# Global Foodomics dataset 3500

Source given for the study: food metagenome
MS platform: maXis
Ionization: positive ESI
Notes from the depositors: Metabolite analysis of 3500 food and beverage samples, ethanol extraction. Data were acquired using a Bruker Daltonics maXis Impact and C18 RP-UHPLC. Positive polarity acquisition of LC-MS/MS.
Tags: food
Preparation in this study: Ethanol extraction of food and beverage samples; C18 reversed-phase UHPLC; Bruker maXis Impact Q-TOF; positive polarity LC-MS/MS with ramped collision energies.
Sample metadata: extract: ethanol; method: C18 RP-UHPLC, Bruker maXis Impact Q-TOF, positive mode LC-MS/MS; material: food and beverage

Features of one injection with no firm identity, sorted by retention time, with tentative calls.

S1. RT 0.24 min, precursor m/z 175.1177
70.066 = 100 [C4H8N+ (loss of C2H7N3O2)]
71.049 = 5 [C4H7O+ (loss of C2H8N4O)]
71.068 = 4
112.084 = 4 [C5H10N3+ (loss of CH5NO2)]
116.070 = 18 [C5H10NO2+ from *CCCC(N)C(=O)O]
130.096 = 46 [C5H12N3O+ (loss of CH3NO)]
175.118 = 12 [C6H15N4O2+ precursor]
ID: Likely Arginine, NC(N)=NCCCC(N)C(=O)O (C6H14N4O2, [M+H]+).
Ranked candidates for C6H14N4O2 [M+H]+: 0.85 Arginine, NC(N)=NCCCC(N)C(=O)O; 0.15 other

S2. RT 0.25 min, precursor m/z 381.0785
191.038 = 4
200.042 = 14
203.051 = 100 [C6H12NaO6+ (loss of C9H6O4)]
204.055 = 4
381.080 = 14 [C15H18NaO10+ precursor]
ID: Likely formula C15H18O10 ([M+Na]+, ion C15H18NaO10+). This scan alone may not settle the call.

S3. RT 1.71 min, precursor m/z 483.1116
127.038 = 4 [C6H7O3+]
139.037 = 6 [C7H7O3+]
153.017 = 100 [C7H5O4+]
154.021 = 10
167.033 = 6 [C8H7O4+]
195.028 = 40 [C9H7O5+]
196.030 = 6
219.028 = 6 [C11H7O5+]
303.050 = 13 [C15H11O7+ (loss of C6H12O6)]
321.059 = 18 [C15H13O8+ (loss of C6H10O5)]
ID: Tentatively O=C1c2c(O)cc(O)cc2OC(c2cc(O)c(O)c(OC3OC(CO)C(O)C(O)C3O)c2)C1O or a related isomer (C21H22O13, [M+H]+). Likely class: Flavonoids.

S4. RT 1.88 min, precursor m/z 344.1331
119.048 = 6 [C8H7O+]
147.043 = 100 [C9H7O2+ (loss of C6H15NO6)]
148.045 = 11
163.037 = 5 [C9H7O3+ (loss of C6H15NO5)]
165.052 = 20 [C9H9O3+ (loss of C6H13NO5)]
219.018 = 4
237.028 = 8
239.021 = 5
ID: Tentatively Coumaroyl Hexoside, O=C(C=Cc1ccc(O)cc1)OC1OC(CO)C(O)C(O)C1O or a related isomer (C15H18O8, [M+NH4]+).
Ranked candidates for C15H18O8 [M+NH4]+: 0.56 Coumaroyl Hexoside, O=C(C=Cc1ccc(O)cc1)OC1OC(CO)C(O)C(O)C1O; 0.05 O=C(C=Cc1ccccc1O)OC1OC(CO)C(O)C(O)C1O; 0.04 O=C(C=Cc1ccc(O)cc1)OCC1OC(O)C(O)C(O)C1O; 0.04 O=C(O)C=Cc1ccc(OC2OC(CO)C(O)C(O)C2O)cc1; 0.31 other

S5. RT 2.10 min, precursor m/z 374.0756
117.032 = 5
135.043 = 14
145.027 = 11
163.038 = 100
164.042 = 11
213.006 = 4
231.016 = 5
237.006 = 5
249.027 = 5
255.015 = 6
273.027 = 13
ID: Candidate ion formulas, none certain: C13H17N3O8P+ (score 0.11, explains 100%). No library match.

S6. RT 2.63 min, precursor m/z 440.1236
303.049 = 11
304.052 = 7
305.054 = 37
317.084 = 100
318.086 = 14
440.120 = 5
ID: Tentative composition C18H24NaO11+. What was isolated is the M+1 isotope of that ion.

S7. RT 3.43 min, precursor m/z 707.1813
295.058 = 17 [C17H11O5+]
323.054 = 100 [C18H11O6+]
324.057 = 18
ID: Tentative composition C32H35O18+.

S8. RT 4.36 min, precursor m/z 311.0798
92.050 = 6 [C6H6N+ from *c1ccc(N)cc1]
108.044 = 39 [C6H6NO+]
109.047 = 4
154.063 = 11
155.070 = 5 [C8H11O3+ (loss of C4H4N4OS)]
156.010 = 24 [C6H6NO2S+ from *S(=O)(=O)c1ccc(N)cc1]
156.075 = 100 [C6H10N3O2+ from *Nc1cc(OC)nc(OC)n1]
157.049 = 4
157.078 = 5
173.059 = 7
218.024 = 7
245.101 = 10 [C12H13N4O2+ (loss of H2O2S)]
311.080 = 17 [C12H15N4O4S+ precursor]
ID: Likely Sulfadimethoxine, COc1cc(NS(=O)(=O)c2ccc(N)cc2)nc(OC)n1 (C12H14N4O4S, [M+H]+).
Ranked candidates for C12H14N4O4S [M+H]+: 0.79 Sulfadimethoxine, COc1cc(NS(=O)(=O)c2ccc(N)cc2)nc(OC)n1; 0.09 sulphamoprine, COc1cc(OC)nc(NS(=O)(=O)c2ccc(N)cc2)n1; 0.05 Sulfadoxine, COc1ncnc(NS(=O)(=O)c2ccc(N)cc2)c1OC; 0.07 other
